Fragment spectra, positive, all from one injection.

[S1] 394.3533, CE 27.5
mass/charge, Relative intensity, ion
71.0864, 8.7, C5H11+
77.0604, 10.8, C3H9O2+
80.9486, 11.6, 
87.0448, 19.9, C4H7O2+
89.0604, 55.8, 
97.0060, 18.2, 
97.0094, 9.4, 
103.0396, 17.0, C4H7O3+
107.0708, 16.7, C4H11O3+
133.0863, 44.8, 
149.1177, 7.0, C7H17O3+
151.0966, 11.0, C6H15O4+
163.0967, 100.0, C7H15O4+
177.1126, 8.5, 
191.0917, 23.6, 
195.1231, 70.1, C8H19O5+
209.1024, 33.4, 
349.1811, 13.2, 
-> Ion formula probably C21H48NO5+. Estimated probability 0.66. The spectrum may be mixed. Retention 2.4 min.
Ranked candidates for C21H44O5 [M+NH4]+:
  2-[2-[2-(2-tridecoxyethoxy)ethoxy]ethoxy]ethanol, CCCCCCCCCCCCCOCCOCCOCCOCCO, p=0.18
  not listed, p=0.82

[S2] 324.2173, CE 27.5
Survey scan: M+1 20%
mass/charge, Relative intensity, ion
57.0707, 23.2, C4H9+
59.0500, 9.8, C3H7O+
77.0127, 9.1, 
80.9485, 11.4, 
97.0065, 41.7, 
109.1018, 10.4, C8H13+
149.0237, 100.0, C8H5O3+
165.0285, 10.2, 
167.0659, 10.2, 
187.8932, 9.4, 
191.0701, 14.8, 
281.1530, 10.1, 
304.3135, 9.3, 
307.2639, 12.5, 
316.2899, 10.2, 
-> Ion formula probably C18H30NO4+. Class: Benzene and substituted derivatives. Estimated probability 0.79. Retention 2.4 min.

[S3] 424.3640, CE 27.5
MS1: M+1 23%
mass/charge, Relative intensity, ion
57.0707, 5.0, C4H9+
71.0863, 6.1, C5H11+
85.1019, 4.4, C6H13+
89.0604, 80.9, 
90.9773, 10.4, 
97.0065, 5.2, 
107.0708, 6.7, C4H11O3+
133.0863, 100.0, 
149.1176, 11.8, C7H17O3+
151.0969, 9.7, C6H15O4+
177.1126, 13.9, 
195.1235, 8.5, C8H19O5+
220.9349, 14.3, 
239.1495, 60.9, C10H23O6+
288.9234, 3.3, 
306.8524, 3.8, 
-> [M+NH4]+ of C22H46O6; a weak lead is Laureth-5, CCCCCCCCCCCCOCCOCCOCCOCCOCCO or something close to it. Class: Organooxygen compounds. Estimated probability 0.59. Retention 2.4 min.
Ranked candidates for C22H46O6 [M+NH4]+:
  Laureth-5, CCCCCCCCCCCCOCCOCCOCCOCCOCCO, p=0.59
  CCCCCCCCCCC(C)OCCOCCOCCOCCOCCO, p=0.11
  not listed, p=0.30

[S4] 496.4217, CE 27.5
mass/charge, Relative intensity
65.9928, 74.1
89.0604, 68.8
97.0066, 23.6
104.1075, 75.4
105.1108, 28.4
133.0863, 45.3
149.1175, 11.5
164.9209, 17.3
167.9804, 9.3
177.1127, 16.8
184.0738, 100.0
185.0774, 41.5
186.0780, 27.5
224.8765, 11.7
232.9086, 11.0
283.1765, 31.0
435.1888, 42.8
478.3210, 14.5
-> Fragments with one fitting formula: 149.1175 C7H17O3+, 133.0863 C6H13O3+, 104.1075 C5H14NO+, 89.0604 C4H9O2+. Often a marker: 133.0863 (polyethylene glycol unit), 104.1075 (choline), 89.0604 (polyethylene glycol unit); isomers are possible. The spectrum may be mixed. Retention 2.4 min.

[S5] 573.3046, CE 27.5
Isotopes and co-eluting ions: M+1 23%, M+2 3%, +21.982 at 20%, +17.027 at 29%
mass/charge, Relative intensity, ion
57.0708, 7.1, C4H9+
71.0863, 9.4, C5H11+
77.0609, 4.7, C3H9O2+
81.0708, 4.9, C6H9+
85.1020, 5.3, C6H13+
89.0606, 5.9, C4H9O2+
97.0073, 14.8, 
133.0864, 7.7, C6H13O3+
155.0107, 19.0, C3H8O5P+
164.9211, 13.5, 
232.9082, 21.4, 
239.2379, 6.4, C16H31O+
270.7507, 4.7, 
300.8959, 14.6, 
313.2744, 100.0, C19H37O3+
378.8698, 4.9, 
487.9639, 5.5, 
506.0834, 5.0, 
-> Probably LPI 16:0, C25H49O12P, as [M+H]+. Estimated probability 0.85. Retention 2.4 min.

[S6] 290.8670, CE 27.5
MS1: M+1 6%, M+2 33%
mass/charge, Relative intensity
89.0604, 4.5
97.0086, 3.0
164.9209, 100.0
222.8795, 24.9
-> Likely inorganic or metal-containing ion. Estimated probability 0.80. Retention 2.4 min.

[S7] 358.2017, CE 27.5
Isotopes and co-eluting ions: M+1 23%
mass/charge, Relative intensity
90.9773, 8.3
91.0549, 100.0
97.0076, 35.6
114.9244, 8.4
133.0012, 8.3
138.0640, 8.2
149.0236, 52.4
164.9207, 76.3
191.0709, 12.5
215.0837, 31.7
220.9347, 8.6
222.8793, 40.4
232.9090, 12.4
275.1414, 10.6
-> Composition C21H28NO4+; not identified further. A better scan would help confirm this. Much of the strong signal is not assigned to this ion. Retention 2.4 min.

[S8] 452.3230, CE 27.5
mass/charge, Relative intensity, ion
57.0708, 8.9, C4H9+
62.0609, 17.2, 
89.0604, 76.7, C4H9O2+
97.0076, 19.4, 
101.0968, 8.9, C6H13O+
133.0864, 32.7, C6H13O3+
145.1227, 55.5, C8H17O2+
155.0707, 50.3, C8H11O3+
157.0862, 13.5, C8H13O3+
163.1331, 68.0, C8H19O3+
173.0815, 12.5, C8H13O4+
217.1072, 22.3, C10H17O5+
239.1498, 19.4, C10H23O6+
255.1598, 15.9, 
261.1338, 10.9, 
280.2644, 8.5, 
311.2586, 100.0, C19H35O3+
317.1966, 28.7, 
-> [M+NH4]+ of C22H42O8; probably Bis[2-(2-butoxyethoxy)ethyl] hexandioate, CCCCOCCOCCOC(=O)CCCCC(=O)OCCOCCOCCCC or a near isomer. Estimated probability 0.84. The spectrum may be mixed. Retention 2.4 min.
Ranked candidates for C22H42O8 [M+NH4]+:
  Bis[2-(2-butoxyethoxy)ethyl] hexandioate, CCCCOCCOCCOC(=O)CCCCC(=O)OCCOCCOCCCC, p=0.47
  bis[2-(2-butoxyethoxy)ethyl] 2-propylpropanedioate, CCCCOCCOCCOC(=O)C(CCC)C(=O)OCCOCCOCCCC, p=0.03
  not listed, p=0.50

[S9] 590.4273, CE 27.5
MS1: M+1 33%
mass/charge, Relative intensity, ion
57.0707, 10.4, C4H9+
71.0864, 48.0, C5H11+
85.1019, 29.1, C6H13+
87.0447, 22.8, C4H7O2+
89.0604, 100.0, 
97.0075, 33.1, 
121.0653, 21.1, C8H9O+
131.0706, 9.5, C6H11O3+
133.0863, 92.3, 
147.0808, 10.5, C10H11O+
149.1176, 11.4, C7H17O3+
163.1125, 9.8, C11H15O+
164.9210, 8.5, 
165.0916, 19.4, C10H13O2+
177.1126, 25.1, 
209.1177, 8.9, C12H17O3+
247.2059, 31.7, C17H27O+
291.2329, 54.3, C19H31O2+
-> [M+NH4]+ of C31H56O9; a weak lead is CCCCCCCCCc1ccc(OCCOCCOCCOCCOCCOCCOCCOCCO)cc1 or something close to it. Class: Phenol ethers. Estimated probability 0.53. Retention 2.4 min.
Ranked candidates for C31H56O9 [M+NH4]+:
  CCCCCCCCCc1ccc(OCCOCCOCCOCCOCCOCCOCCOCCO)cc1, p=0.42
  CCCCCCC(C)(C)c1ccc(OCCOCCOCCOCCOCCOCCOCCOCCO)cc1, p=0.07
  CCC(C)CCC(CC)c1ccc(OCCOCCOCCOCCOCCOCCOCCOCCO)cc1, p=0.03
  not listed, p=0.48

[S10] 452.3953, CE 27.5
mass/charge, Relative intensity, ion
62.0609, 18.0, 
89.0604, 83.7, 
97.0083, 14.7, 
104.1076, 13.3, 
107.0708, 17.8, C4H11O3+
133.0863, 43.7, 
145.1226, 76.3, C8H17O2+
149.1178, 11.5, C7H17O3+
155.0706, 70.8, C8H11O3+
157.0865, 18.2, C8H13O3+
163.1333, 100.0, C8H19O3+
173.0813, 16.2, C8H13O4+
217.1075, 26.9, 
239.1497, 31.4, C10H23O6+
255.1600, 13.5, 
261.1338, 12.0, 
311.2588, 98.1, 
317.1965, 39.6, 
-> Likely formula C24H50O6 ([M+NH4]+, ion C24H54NO6+). A better scan would help confirm this. Estimated probability 0.75. The spectrum may be mixed. Retention 2.4 min.
Ranked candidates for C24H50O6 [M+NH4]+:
  CCCCCCCCCCCCCCOCCOCCOCCOCCOCCO, p=0.21
  CCCCCCCCCCOCCOCCOCCOCCOCCOCCCC, p=0.06
  not listed, p=0.73

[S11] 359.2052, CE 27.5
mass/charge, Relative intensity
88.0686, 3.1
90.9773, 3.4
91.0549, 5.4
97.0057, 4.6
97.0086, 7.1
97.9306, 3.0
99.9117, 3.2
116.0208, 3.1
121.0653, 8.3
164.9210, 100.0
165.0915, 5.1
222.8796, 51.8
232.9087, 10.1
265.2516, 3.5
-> Composition C21H28NO4+; not identified further. The selected precursor is its M+1 isotope peak. The spectrum may be mixed. Retention 2.5 min.

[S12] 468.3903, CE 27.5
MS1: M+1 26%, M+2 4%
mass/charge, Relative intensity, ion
57.0708, 4.0, 
71.0864, 5.4, C5H11+
80.9486, 5.0, 
85.1019, 3.2, 
89.0604, 100.0, 
97.0074, 3.8, 
104.1076, 4.4, 
107.0708, 5.1, C4H11O3+
133.0863, 90.2, 
149.1176, 11.8, C7H17O3+
177.1126, 28.4, 
184.0738, 5.7, 
195.1229, 5.7, C8H19O5+
239.1497, 4.7, C10H23O6+
283.1759, 34.4, C12H27O7+
-> Likely formula C24H50O7 ([M+NH4]+, ion C24H54NO7+). Class: Organooxygen compounds. Estimated probability 0.82. Retention 2.5 min.
Ranked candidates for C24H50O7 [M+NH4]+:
  Hexaethylene glycol monododecyl ether, CCCCCCCCCCCCOCCOCCOCCOCCOCCOCCO, p=0.38
  CCCCCCCCCCC(C)OCCOCCOCCOCCOCCOCCO (in silico), p=0.05
  not listed, p=0.57

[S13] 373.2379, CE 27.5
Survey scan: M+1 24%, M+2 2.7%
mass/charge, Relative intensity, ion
57.0708, 13.1, C4H9+
65.8962, 4.6, 
65.8981, 19.1, 
90.9773, 32.3, 
97.0071, 7.4, 
158.9644, 4.7, 
236.9071, 3.6, 
243.1018, 23.7, C15H15O3+
261.1129, 40.2, C15H17O4+
299.1648, 100.0, C19H23O3+ loss of C4H10O
303.1602, 6.8, C18H23O4+ loss of C5H10
317.1753, 31.9, C19H25O4+ loss of C4H8
359.2223, 25.0, C22H31O4+ loss of CH2
373.2376, 6.9, C23H33O4+ precursor
-> Ion formula probably C23H33O4+. Estimated probability 0.69. Retention 2.5 min.

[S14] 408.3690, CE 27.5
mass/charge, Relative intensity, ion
57.0708, 9.7, C4H9+
71.0371, 4.7, 
80.9485, 6.9, 
89.0604, 55.4, 
90.9773, 16.4, 
97.0087, 10.2, 
107.0709, 10.8, C4H11O3+
133.0863, 50.1, 
149.1178, 6.4, C7H17O3+
151.0968, 7.0, C6H15O4+
164.9208, 14.3, 
177.1130, 5.8, 
195.1232, 79.0, C8H19O5+
222.8794, 10.0, 
239.1494, 6.5, 
251.0473, 100.0, 
311.1048, 15.2, 
353.0617, 6.1, 
-> Ion formula probably C22H50NO5+. Estimated probability 0.64. The spectrum may be mixed. Retention 2.5 min.
Ranked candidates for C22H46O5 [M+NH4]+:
  2-[2-[2-(2-tetradecoxyethoxy)ethoxy]ethoxy]ethanol, CCCCCCCCCCCCCCOCCOCCOCCOCCO, p=0.39
  CCCCCCCCCCCCC(C)OCCOCCOCCOCCO (in silico), p=0.03
  not listed, p=0.58

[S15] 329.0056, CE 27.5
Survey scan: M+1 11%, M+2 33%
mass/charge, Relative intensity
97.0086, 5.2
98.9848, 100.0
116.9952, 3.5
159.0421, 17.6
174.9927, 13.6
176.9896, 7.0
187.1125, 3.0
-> Ion formula probably C9H19Cl3O4P+. The selected precursor is its M+2 isotope peak. Retention 2.5 min.

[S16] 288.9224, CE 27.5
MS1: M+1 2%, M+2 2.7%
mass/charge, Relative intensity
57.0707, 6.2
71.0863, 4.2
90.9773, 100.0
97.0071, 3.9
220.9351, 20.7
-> Likely inorganic or metal-containing ion. A better scan would help confirm this. Estimated probability 0.78. Retention 2.5 min.

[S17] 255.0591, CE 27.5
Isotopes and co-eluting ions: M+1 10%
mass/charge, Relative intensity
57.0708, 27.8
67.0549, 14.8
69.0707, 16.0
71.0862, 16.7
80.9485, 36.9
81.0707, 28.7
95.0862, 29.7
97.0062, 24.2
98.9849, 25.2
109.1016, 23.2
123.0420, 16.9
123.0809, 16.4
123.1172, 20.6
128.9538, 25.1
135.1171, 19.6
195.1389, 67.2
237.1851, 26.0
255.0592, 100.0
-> Not annotated. Retention 2.5 min.

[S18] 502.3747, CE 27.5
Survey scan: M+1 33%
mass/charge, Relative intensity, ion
57.0707, 13.5, C4H9+
71.0864, 44.1, C5H11+
85.1019, 27.0, C6H13+
87.0448, 8.1, C4H7O2+
89.0604, 100.0, 
107.0709, 6.9, C4H11O3+
121.0652, 37.6, C8H9O+
133.0863, 99.7, 
147.0807, 9.8, C10H11O+
149.0965, 5.9, C10H13O+
149.1177, 15.6, C7H17O3+
165.0914, 55.4, C10H13O2+
177.1125, 20.2, 
209.1178, 21.4, C12H17O3+
247.2061, 29.9, C17H27O+
291.2325, 51.5, 
359.2074, 26.6, C18H31O7+
361.2748, 5.9, 
-> [M+NH4]+ of C27H48O7; a weak lead is CCCCCCCCCc1ccc(OCCOCCOCCOCCOCCOCCO)cc1 or something close to it. Class: Benzene and substituted derivatives. Estimated probability 0.51. Retention 2.5 min.
Ranked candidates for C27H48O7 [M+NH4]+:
  CCCCCCC(C)(C)c1ccc(OCCOCCOCCOCCOCCOCCO)cc1, p=0.21
  CCCCCCCCCc1ccc(OCCOCCOCCOCCOCCOCCO)cc1, p=0.14
  not listed, p=0.65

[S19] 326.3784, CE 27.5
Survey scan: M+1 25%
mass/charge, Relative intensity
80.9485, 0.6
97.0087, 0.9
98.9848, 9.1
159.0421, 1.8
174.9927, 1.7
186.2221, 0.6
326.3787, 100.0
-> Ion formula probably C22H48N+. Retention 2.5 min.

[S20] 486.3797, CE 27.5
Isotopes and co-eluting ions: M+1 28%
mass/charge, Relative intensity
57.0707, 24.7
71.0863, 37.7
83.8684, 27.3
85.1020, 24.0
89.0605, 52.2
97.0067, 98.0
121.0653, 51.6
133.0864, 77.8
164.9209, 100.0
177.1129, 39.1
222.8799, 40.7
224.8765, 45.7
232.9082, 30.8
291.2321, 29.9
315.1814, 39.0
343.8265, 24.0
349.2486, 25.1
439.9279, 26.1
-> Ion formula probably C27H52NO6+. Much of the strong signal is not assigned to this ion. Retention 2.5 min.

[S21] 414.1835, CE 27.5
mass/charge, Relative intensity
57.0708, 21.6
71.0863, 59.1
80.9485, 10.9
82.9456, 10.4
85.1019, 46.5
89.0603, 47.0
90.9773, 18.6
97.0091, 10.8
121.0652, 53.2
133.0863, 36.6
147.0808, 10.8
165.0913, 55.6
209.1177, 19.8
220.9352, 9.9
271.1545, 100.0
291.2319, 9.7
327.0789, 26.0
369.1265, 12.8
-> Fragments with one fitting formula: 133.0863 C6H13O3+, 121.0652 C8H9O+, 89.0603 C4H9O2+, 85.1019 C6H13+. Often a marker: 133.0863 (polyethylene glycol unit), 89.0603 (polyethylene glycol unit); isomers are possible. The spectrum may be mixed. Retention 2.5 min.

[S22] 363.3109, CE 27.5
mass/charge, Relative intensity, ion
57.0708, 15.2, C4H9+
71.0864, 8.4, C5H11+
80.9486, 8.0, 
85.1019, 6.4, C6H13+
89.0604, 88.5, 
90.9773, 100.0, 
107.0709, 12.2, C4H11O3+
133.0863, 60.3, 
149.1177, 8.7, C7H17O3+
151.0965, 11.7, C6H15O4+
158.9645, 51.0, 
164.9210, 20.7, 
177.1126, 7.9, 
195.1232, 47.5, C8H19O5+
226.9523, 5.9, 
251.0473, 28.3, 
294.8794, 7.2, 
311.1048, 4.9, 
-> Likely formula C20H42O5 ([M+H]+, ion C20H43O5+). Class: Organooxygen compounds. Estimated probability 0.96. The spectrum may be mixed. Retention 2.5 min.
Ranked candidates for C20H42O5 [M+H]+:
  3,6,9,12-Tetraoxatetracosan-1-ol, CCCCCCCCCCCCOCCOCCOCCOCCO, p=0.30
  2-[2-[2-[2-(3-methylundecoxy)ethoxy]ethoxy]ethoxy]ethanol, CCCCCCCCC(C)CCOCCOCCOCCOCCO, p=0.03
  2-[2-[2-(2-dodecan-2-yloxyethoxy)ethoxy]ethoxy]ethanol, CCCCCCCCCCC(C)OCCOCCOCCOCCO, p=0.03
  not listed, p=0.64

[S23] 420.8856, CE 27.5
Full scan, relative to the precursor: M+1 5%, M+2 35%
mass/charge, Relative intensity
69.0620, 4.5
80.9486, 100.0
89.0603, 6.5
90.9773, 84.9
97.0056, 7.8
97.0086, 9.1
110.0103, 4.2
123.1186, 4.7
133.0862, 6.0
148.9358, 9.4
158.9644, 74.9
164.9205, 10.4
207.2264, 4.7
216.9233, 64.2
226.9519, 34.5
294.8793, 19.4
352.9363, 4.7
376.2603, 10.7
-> Likely inorganic or metal-containing ion. Estimated probability 0.80. Retention 2.5 min.

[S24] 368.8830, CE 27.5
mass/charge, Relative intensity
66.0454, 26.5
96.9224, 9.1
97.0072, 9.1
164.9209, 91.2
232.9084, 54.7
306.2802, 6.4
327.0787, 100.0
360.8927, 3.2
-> Likely inorganic or metal-containing ion. Estimated probability 0.80. The spectrum may be mixed. Retention 2.6 min.

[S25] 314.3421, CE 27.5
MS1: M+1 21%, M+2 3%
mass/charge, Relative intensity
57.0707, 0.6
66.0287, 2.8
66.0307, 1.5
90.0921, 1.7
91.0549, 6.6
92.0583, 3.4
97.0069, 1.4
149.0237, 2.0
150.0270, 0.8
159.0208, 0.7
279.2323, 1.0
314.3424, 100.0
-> Ion formula probably C20H44NO+. Retention 2.6 min.

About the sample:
Species: Homo sapiens
Instrument: Thermo Q Exactive Orbitrap
This injection: method: ACN phase; reversed phase C18; positive mode; strain: TERT-hWA; material: Adipocyte spheroids; treatment: adipogenic differentiation cocktail; time: day 19; extract: ACN phase
Study: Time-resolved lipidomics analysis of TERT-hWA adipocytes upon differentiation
